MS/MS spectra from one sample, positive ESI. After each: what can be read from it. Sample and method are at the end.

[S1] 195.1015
1) 195.102 [100] = precursor
2) 131.036 [88]
3) 89.060 [86]
4) 107.049 [79] = C7H7O+
5) 163.075 [64] = C10H11O2+
6) 135.080 [63] = C9H11O+
7) 167.070 [51] = C9H11O3+
8) 140.041 [49]
9) 113.964 [47]
10) 131.974 [33]
11) 122.030 [26]
12) 138.066 [25]
13) 149.096 [23] = C10H13O+
14) 153.054 [22] = C8H9O3+
15) 133.086 [22]
16) 125.060 [20] = C7H9O2+
17) 177.090 [20] = C11H13O2+
18) 154.051 [17]
Assignment: The ion is C11H15O3+. tR 149 s.
Ranked candidates for C11H14O3 [M+H]+: COC(=O)C1=CC(=O)C2CCCCC12 (8%); 2-propanoyl-3,5,6,7-tetrahydro-2H-1-benzofuran-4-one, CCC(=O)C1CC2=C(CCCC2=O)O1 (5%); 6-methoxy-3,4-dimethyl-2,3-dihydro-1-benzofuran-5-ol, COc1cc2c(c(C)c1O)C(C)CO2 (4%); 7-methoxy-3,6-dimethyl-2,3-dihydro-1-benzofuran-5-ol, COc1c(C)c(O)cc2c1OCC2C (3%); other (80%)

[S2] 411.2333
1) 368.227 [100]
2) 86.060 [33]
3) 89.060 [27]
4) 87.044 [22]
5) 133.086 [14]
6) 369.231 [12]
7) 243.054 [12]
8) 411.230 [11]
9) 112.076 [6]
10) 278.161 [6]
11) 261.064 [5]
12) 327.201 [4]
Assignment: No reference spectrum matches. Tentative formulas, best first: C17H35N2O9+ (76% of fragment height). Losses from the precursor: HNCO to 368.227. Small ions: 133.086 C6H13O3+, 112.076 C6H10NO+, 89.060 C4H9O2+, 87.044 C4H7O2+, 86.060 C4H8NO+. Often a marker: 89.060 (polyethylene glycol unit); isomers are possible. tR 150 s.

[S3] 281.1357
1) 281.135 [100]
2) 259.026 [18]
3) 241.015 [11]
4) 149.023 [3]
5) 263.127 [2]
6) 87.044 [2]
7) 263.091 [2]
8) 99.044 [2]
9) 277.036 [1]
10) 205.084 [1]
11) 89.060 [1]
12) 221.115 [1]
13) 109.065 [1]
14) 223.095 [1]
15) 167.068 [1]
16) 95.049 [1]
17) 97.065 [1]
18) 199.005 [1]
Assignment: Best ion formula, uncertain: C13H22NaO5+. This ion alone may not settle the call. tR 151 s.

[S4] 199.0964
1) 181.086 [100] = C10H13O3+
2) 125.002 [73]
3) 153.091 [54] = C9H13O2+
4) 135.080 [49] = C9H11O+
5) 158.003 [41]
6) 176.013 [37]
7) 95.049 [31] = C6H7O+
8) 139.075 [26] = C8H11O2+
9) 146.961 [26]
10) 128.951 [23]
11) 93.070 [22] = C7H9+
12) 163.075 [22] = C10H11O2+
13) 106.992 [22]
14) 111.080 [16] = C7H11O+
15) 158.961 [14]
16) 107.085 [12] = C8H11+
17) 99.044 [11] = C5H7O2+
18) 199.095 [10] = precursor
Assignment: C10H15O4+; most likely C10H14O4 as [M+H]+. No structure assigned. This scan alone may not settle the call. tR 152 s.

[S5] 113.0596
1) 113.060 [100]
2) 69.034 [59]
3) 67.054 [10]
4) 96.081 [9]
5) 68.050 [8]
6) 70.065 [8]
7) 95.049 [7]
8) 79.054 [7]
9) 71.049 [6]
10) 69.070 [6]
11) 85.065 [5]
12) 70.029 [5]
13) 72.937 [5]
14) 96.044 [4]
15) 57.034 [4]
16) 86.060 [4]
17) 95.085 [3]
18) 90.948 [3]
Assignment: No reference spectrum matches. No confident formula. Losses from the precursor: H2O to 95.049, C2H2O to 71.049, CO2 to 69.070, CH2O2 to 67.054. Small ions: 95.049 C6H7O+, 85.065 C5H9O+, 79.054 C6H7+, 71.049 C4H7O+, 70.029 C3H4NO+, 69.070 C5H9+, 69.034 C4H5O+, 68.050 C4H6N+, 67.054 C5H7+, 57.034 C3H5O+. tR 153 s.

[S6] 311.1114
1) 193.049 [100] = C10H9O4+
2) 149.023 [85] = C8H5O3+
3) 311.111 [41] = precursor
4) 103.039 [18] = C4H7O3+
5) 251.127 [14]
6) 85.065 [13] = C5H9O+
7) 71.049 [13] = C4H7O+
8) 89.060 [13] = C4H9O2+
9) 251.091 [12] = C13H15O5+
10) 83.049 [10] = C5H7O+
11) 249.075 [8] = C13H13O5+
12) 101.060 [8] = C5H9O2+
13) 215.106 [8] = C14H15O2+
14) 293.145 [7]
15) 233.116 [7] = C14H17O3+
16) 99.044 [7] = C5H7O2+
17) 211.075 [7] = C14H11O2+
18) 194.053 [6]
Assignment: C15H19O7+; most likely C15H18O7 as [M+H]+. No structure assigned. tR 154 s.

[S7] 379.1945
1) 379.193 [100] = precursor
2) 347.167 [52] = C21H20FN4+
3) 336.189 [6]
4) 348.171 [5]
5) 319.161 [3] = C21H20FN2+
Assignment: Best ion formula, uncertain: C22H24FN4O+. tR 155 s.

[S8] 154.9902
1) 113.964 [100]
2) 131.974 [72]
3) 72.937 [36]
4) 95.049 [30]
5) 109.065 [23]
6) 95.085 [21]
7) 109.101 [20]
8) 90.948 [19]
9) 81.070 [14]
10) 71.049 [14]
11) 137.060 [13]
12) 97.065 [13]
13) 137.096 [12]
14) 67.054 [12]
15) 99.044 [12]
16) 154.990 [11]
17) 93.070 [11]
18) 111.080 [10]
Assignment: Reads as iron adduct ion (FeC4H7N2O+). tR 156 s.

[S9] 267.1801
1) 89.060 [100] = C4H9O2+
2) 59.049 [61] = C3H7O+
3) 209.117 [41]
4) 133.086 [36] = C6H13O3+
5) 103.075 [23] = C5H11O2+
6) 249.149 [18]
7) 99.044 [18] = C5H7O2+
8) 167.107 [14] = C10H15O2+
9) 149.023 [14]
10) 147.102 [13] = C7H15O3+
11) 101.060 [12] = C5H9O2+
12) 249.112 [11]
13) 191.107 [11]
14) 149.096 [11] = C10H13O+
15) 231.138 [10]
16) 123.080 [10] = C8H11O+
17) 125.060 [10] = C7H9O2+
18) 151.096 [10] = C6H15O4+
Assignment: Best ion formula, uncertain: C12H27O6+. tR 158 s.

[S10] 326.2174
1) 87.044 [100] = C4H7O2+
2) 89.060 [94] = C4H9O2+
3) 133.086 [59] = C6H13O3+
4) 307.154 [32]
5) 191.082 [24]
6) 281.160 [19]
7) 308.154 [17]
8) 177.112 [14] = C8H17O4+
9) 99.044 [14] = C5H7O2+
10) 266.136 [12]
11) 123.080 [12] = C8H11O+
12) 85.065 [11] = C5H9O+
13) 192.085 [11]
14) 95.049 [10] = C6H7O+
15) 70.065 [9]
16) 118.086 [9]
17) 107.085 [9] = C8H11+
18) 109.065 [8] = C7H9O+
Assignment: C14H32NO7+; most likely C14H28O7 as [M+NH4]+. No structure assigned. This scan alone may not settle the call. tR 158 s.

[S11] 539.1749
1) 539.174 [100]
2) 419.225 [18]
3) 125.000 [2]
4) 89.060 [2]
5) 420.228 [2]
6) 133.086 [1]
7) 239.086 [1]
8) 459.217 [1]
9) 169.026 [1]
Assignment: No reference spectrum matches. No confident formula. Small ions: 133.086 C6H13O3+, 89.060 C4H9O2+. tR 159 s.

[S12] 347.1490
1) 211.075 [100] = C14H11O2+
2) 253.086 [20] = C16H13O3+
3) 275.107 [17] = C19H15O2+
4) 225.091 [14] = C15H13O2+
5) 251.106 [12] = C17H15O2+
6) 311.127 [12] = C19H19O4+
7) 146.092 [11]
8) 293.117 [9] = C19H17O3+
9) 212.079 [8]
10) 257.096 [6] = C19H13O+
11) 269.117 [6] = C17H17O3+
Assignment: [M+H]+ of C19H22O6; a weak lead is Oc1ccc2cc1-c1cc(ccc1O)CC(O)C(O)CC(O)C(O)C2 or something close to it. tR 159 s.
Ranked candidates for C19H22O6 [M+H]+: Oc1ccc2cc1-c1cc(ccc1O)CC(O)C(O)CC(O)C(O)C2 (35%); Oc1ccc2cc1-c1cc(ccc1O)CC(O)C(O)C(O)CC(O)C2 (11%); other (54%)

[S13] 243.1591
1) 95.049 [100] = C6H7O+
2) 153.091 [73] = C9H13O2+
3) 207.138 [67] = C13H19O2+
4) 123.080 [60] = C8H11O+
5) 149.096 [47] = C10H13O+
6) 109.065 [41] = C7H9O+
7) 99.044 [38] = C5H7O2+
8) 225.147 [27] = C13H21O3+
9) 125.096 [25] = C8H13O+
10) 155.070 [25] = C8H11O3+
11) 167.107 [23] = C10H15O2+
12) 119.085 [21] = C9H11+
13) 95.085 [20] = C7H11+
14) 107.085 [19] = C8H11+
15) 141.091 [19] = C8H13O2+
16) 207.101 [19]
17) 81.070 [18] = C6H9+
18) 189.091 [17]
Assignment: C13H23O4+; most likely C13H22O4 as [M+H]+. No structure assigned. tR 160 s.

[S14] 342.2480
1) 239.149 [100] = C10H23O6+
2) 181.049 [74]
3) 89.060 [64] = C4H9O2+
4) 133.086 [47] = C6H13O3+
5) 297.190 [26] = C13H29O7+
6) 163.075 [22] = C10H11O2+
7) 103.075 [18] = C5H11O2+
8) 87.044 [14] = C4H7O2+
9) 342.248 [14] = precursor
10) 105.034 [11] = C7H5O+
11) 70.065 [10]
12) 177.112 [10] = C8H17O4+
13) 59.049 [9] = C3H7O+
14) 147.101 [8] = C7H15O3+
15) 240.152 [7]
16) 325.093 [6]
17) 99.044 [5] = C5H7O2+
18) 81.033 [5] = C5H5O+
Assignment: C15H36NO7+; most likely C15H32O7 as [M+NH4]+. No structure assigned. tR 161 s.

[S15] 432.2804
1) 89.060 [100] = C4H9O2+ (*CCOCCO)
2) 133.086 [69] = C6H13O3+ (*CCOCCOCCO)
3) 371.227 [46] = C16H35O9+ (*OCCOCCOCCOCCOCCOCCOCCOCCO)
4) 177.112 [25] = C8H17O4+ (*CCOCCOCCOCCO)
5) 87.044 [7] = C4H7O2+
6) 372.230 [5]
7) 283.175 [4] = C12H27O7+ (*OCCOCCOCCOCCOCCOCCO)
Assignment: [M+NH4]+ of C18H38O10, probably Nonaethylene glycol, OCCOCCOCCOCCOCCOCCOCCOCCOCCO. Class: Organooxygen compounds. tR 161 s.
Ranked candidates for C18H38O10 [M+NH4]+: Nonaethylene glycol, OCCOCCOCCOCCOCCOCCOCCOCCOCCO (86%); other (14%)

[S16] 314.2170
1) 149.060 [100] = C9H9O2+
2) 103.075 [59] = C5H11O2+
3) 89.060 [37] = C4H9O2+
4) 59.049 [34] = C3H7O+
5) 297.190 [34] = C13H29O7+
6) 133.086 [27] = C6H13O3+
7) 147.101 [16] = C7H15O3+
8) 218.995 [14]
9) 105.033 [14] = C7H5O+
10) 245.010 [13]
11) 243.083 [12]
12) 177.112 [8]
13) 91.054 [8] = C7H7+
14) 151.039 [6]
15) 175.005 [5]
16) 95.049 [5] = C6H7O+
17) 109.065 [4] = C7H9O+
18) 123.042 [4]
Assignment: [M+NH4]+ of C13H28O7; best candidate, uncertain: hexaethylene glycol monomethyl ether, COCCOCCOCCOCCOCCOCCO. tR 162 s.
Ranked candidates for C13H28O7 [M+NH4]+: hexaethylene glycol monomethyl ether, COCCOCCOCCOCCOCCOCCO (59%); other (41%)

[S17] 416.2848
1) 89.060 [100] = C4H9O2+
2) 133.086 [84] = C6H13O3+
3) 371.227 [71] = C16H35O9+
4) 177.112 [34] = C8H17O4+
5) 416.285 [21] = precursor
6) 372.230 [8]
7) 221.138 [6] = C10H21O5+
8) 283.175 [5] = C12H27O7+
9) 327.201 [5] = C14H31O8+
Assignment: C18H42NO9+; most likely C18H38O9 as [M+NH4]+. No structure assigned. Class: Organooxygen compounds. tR 162 s.
Ranked candidates for C18H38O9 [M+NH4]+: 3,6,9,12,15,18,21,24-octaoxahexacosan-1-ol, CCOCCOCCOCCOCCOCCOCCOCCOCCO (41%); other (59%)

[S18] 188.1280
1) 170.117 [100] = C9H16NO2+
2) 125.096 [30] = C8H13O+
3) 107.085 [23] = C8H11+
4) 135.080 [21] = C9H11O+
5) 97.101 [20] = C7H13+
6) 142.122 [19] = C8H16NO+
7) 153.091 [19] = C9H13O2+
8) 124.112 [9] = C8H14N+
9) 83.085 [9] = C6H11+
10) 152.107 [8] = C9H14NO+
11) 171.121 [6]
Assignment: [M+H]+ of C9H17NO3; best candidate, uncertain: 9-amino-9-oxononanoic acid, NC(=O)CCCCCCCC(=O)O. Class: Fatty Acyls. tR 163 s.
Ranked candidates for C9H17NO3 [M+H]+: 9-amino-9-oxononanoic acid, NC(=O)CCCCCCCC(=O)O (53%); 8-amino-7-oxononanoic acid, CC(N)C(=O)CCCCCC(=O)O (7%); 8-amino-2-methyl-8-oxooctanoic acid, CC(CCCCCC(N)=O)C(=O)O (5%); other (35%)

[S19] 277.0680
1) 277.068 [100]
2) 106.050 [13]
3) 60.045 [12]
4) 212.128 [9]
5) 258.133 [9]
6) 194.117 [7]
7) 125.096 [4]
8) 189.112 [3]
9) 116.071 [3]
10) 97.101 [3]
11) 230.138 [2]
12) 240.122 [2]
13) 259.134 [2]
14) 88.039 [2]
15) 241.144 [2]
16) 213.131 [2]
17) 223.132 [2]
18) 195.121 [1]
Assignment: The ion is C12H14NaO6+. This ion alone may not settle the call. tR 163 s.

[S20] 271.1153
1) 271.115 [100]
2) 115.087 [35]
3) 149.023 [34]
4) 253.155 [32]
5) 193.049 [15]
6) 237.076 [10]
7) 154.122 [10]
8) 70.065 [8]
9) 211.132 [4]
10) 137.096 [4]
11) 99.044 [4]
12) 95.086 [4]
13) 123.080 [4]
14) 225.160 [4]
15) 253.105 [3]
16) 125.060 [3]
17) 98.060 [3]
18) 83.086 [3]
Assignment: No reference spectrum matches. No confident formula. Small ions: 115.087 C5H11N2O+, 99.044 C5H7O2+, 98.060 C5H8NO+, 95.086 C7H11+, 83.086 C6H11+, 70.065 C4H8N+. Often a marker: 70.065 (proline immonium); isomers are possible. tR 164 s.

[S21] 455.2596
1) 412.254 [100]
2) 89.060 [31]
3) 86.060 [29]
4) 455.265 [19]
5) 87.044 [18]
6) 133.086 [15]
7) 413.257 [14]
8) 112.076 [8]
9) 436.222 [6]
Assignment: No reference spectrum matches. Tentative formulas, best first: C19H39N2O10+ (84% of fragment height). Losses from the precursor: HNCO to 412.254. Small ions: 133.086 C6H13O3+, 112.076 C6H10NO+, 89.060 C4H9O2+, 87.044 C4H7O2+, 86.060 C4H8NO+. Often a marker: 89.060 (polyethylene glycol unit); isomers are possible. tR 164 s.

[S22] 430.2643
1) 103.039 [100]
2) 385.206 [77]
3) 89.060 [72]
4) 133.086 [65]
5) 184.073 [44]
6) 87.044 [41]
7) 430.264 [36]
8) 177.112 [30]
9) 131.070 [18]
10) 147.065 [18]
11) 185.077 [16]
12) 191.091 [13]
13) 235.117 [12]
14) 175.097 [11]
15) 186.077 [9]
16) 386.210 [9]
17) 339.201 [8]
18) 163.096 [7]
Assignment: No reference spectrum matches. Tentative formulas, best first: C18H40NO10+ (87% of fragment height). If C18H40NO10+: assigned ions: 385.206 C16H33O10+, 339.201 C15H31O8+, 235.117 C10H19O6+, 191.091 C8H15O5+, 177.112 C8H17O4+, 175.097 C8H15O4+, 163.096 C7H15O4+, 147.065 C6H11O4+, 133.086 C6H13O3+, 131.070 C6H11O3+, 103.039 C4H7O3+, 89.060 C4H9O2+, 87.044 C4H7O2+. Losses from the precursor: C2H7N to 385.206. tR 165 s.

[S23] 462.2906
1) 89.060 [100] = C4H9O2+
2) 133.086 [77] = C6H13O3+
3) 445.264 [36] = C19H41O11+
4) 101.060 [20] = C5H9O2+
5) 145.086 [20] = C7H13O3+
6) 177.112 [18] = C8H17O4+
7) 87.044 [10] = C4H7O2+
8) 195.123 [9] = C8H19O5+
9) 189.112 [8] = C9H17O4+
10) 57.034 [7] = C3H5O+
11) 239.149 [5] = C10H23O6+
12) 446.268 [4]
Assignment: [M+NH4]+ of C19H40O11; a weak lead is OCCOCCOCCOCCOCCOCCOCCOCCOCCOCO or something close to it. tR 165 s.
Ranked candidates for C19H40O11 [M+NH4]+: OCCOCCOCCOCCOCCOCCOCCOCCOCC(O)CO (in silico) (8%); OCCOCCOCCOCCOCCOCCOCCOCCOCCOCO (3%); other (89%)

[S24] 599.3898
1) 599.389 [100] = precursor
2) 216.123 [95] = C10H18NO4+
3) 184.169 [68] = C11H22NO+
4) 298.201 [39] = C16H28NO4+
5) 84.081 [29] = C5H10N+
6) 123.117 [23] = C9H15+
7) 159.065 [13] = C7H11O4+
8) 499.301 [12] = C25H43N2O8+
9) 202.107 [12] = C9H16NO4+
10) 166.159 [11] = C11H20N+
11) 285.181 [9] = C14H25N2O4+
12) 385.269 [9] = C20H37N2O5+
13) 249.112 [8] = C14H17O4+
14) 302.196 [8] = C15H28NO5+
15) 242.138 [6] = C12H20NO4+
16) 81.070 [5] = C6H9+
17) 102.091 [5] = C5H12NO+
18) 217.126 [5]
Assignment: Best ion formula, uncertain: C31H55N2O9+. tR 166 s.

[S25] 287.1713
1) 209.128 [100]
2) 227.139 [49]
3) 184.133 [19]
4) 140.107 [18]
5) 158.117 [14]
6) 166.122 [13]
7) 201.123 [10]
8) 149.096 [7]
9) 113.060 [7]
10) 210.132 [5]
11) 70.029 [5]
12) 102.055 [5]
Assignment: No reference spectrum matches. Tentative formulas, best first: C12H23N4O4+ (97% of fragment height). Small ions: 166.122 C10H16NO+, 158.117 C8H16NO2+, 149.096 C10H13O+, 140.107 C8H14NO+, 113.060 C6H9O2+, 70.029 C3H4NO+. tR 167 s.

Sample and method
Source given for the study: built environment
Instrument: Q Exactive
Sample metadata: surface location: stair_handrail; material: metal surface swab; method: C18 positive ESI Q Exactive Plus; extract: 50% ethanol; setting: teaching building
Title: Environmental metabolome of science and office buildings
